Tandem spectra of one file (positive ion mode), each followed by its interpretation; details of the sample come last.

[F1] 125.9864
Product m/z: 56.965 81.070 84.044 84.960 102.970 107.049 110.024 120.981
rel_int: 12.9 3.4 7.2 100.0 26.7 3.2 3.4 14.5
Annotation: Likely calcium adduct ion: CaC3H4NO2+. Observed at 1.6 min.

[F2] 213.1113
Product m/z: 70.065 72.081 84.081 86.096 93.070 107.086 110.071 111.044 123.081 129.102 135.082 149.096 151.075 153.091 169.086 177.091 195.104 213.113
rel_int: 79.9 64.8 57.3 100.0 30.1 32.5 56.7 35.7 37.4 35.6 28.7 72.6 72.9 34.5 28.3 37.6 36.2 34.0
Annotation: Neutral losses: 2 H2O to 177.091, C2H4O2 to 153.091, CH2O2 + H2O to 149.096. Fragments with one fitting formula: 107.086 C8H11+, 93.070 C7H9+, 84.081 C5H10N+, 72.081 C4H10N+, 70.065 C4H8N+. Possible markers: 84.081 (lysine or pipecolate immonium), 70.065 (proline immonium). No formula scored well. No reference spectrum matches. Observed at 1.6 min.

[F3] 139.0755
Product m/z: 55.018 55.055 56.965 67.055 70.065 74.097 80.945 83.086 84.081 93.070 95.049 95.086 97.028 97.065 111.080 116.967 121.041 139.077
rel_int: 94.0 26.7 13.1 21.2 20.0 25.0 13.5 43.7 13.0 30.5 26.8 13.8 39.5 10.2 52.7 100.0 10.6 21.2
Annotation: Neutral losses: CO to 111.080, C3H6 to 97.028, CO2 to 95.086, CH2O2 to 93.070. Fragments with one fitting formula: 95.086 C7H11+, 93.070 C7H9+, 83.086 C6H11+, 74.097 C4H12N+, 70.065 C4H8N+, 67.055 C5H7+, 55.055 C4H7+, 55.018 C3H3O+. Possible markers: 70.065 (proline immonium). No formula scored well. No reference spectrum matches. Observed at 1.6 min.

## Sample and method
Source: Mus musculus
MS platform: Q-Exactive
Preparation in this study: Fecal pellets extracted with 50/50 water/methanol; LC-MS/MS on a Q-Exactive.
Medium: high-fat diet
Setting: In chamber
Time: collection 5
Cage: 9
Latitude and longitude as deposited: 32.84 N, 117.26 W
Extract: 50/50 water/methanol
Dose: 4 weeks
Genotype: LDLR knockout
Treatment: intermittent hypoxia (IHH)
Material: feces
Project: Mouse Fecal Metabolites
Keywords: Mouse, Fecal, Feces
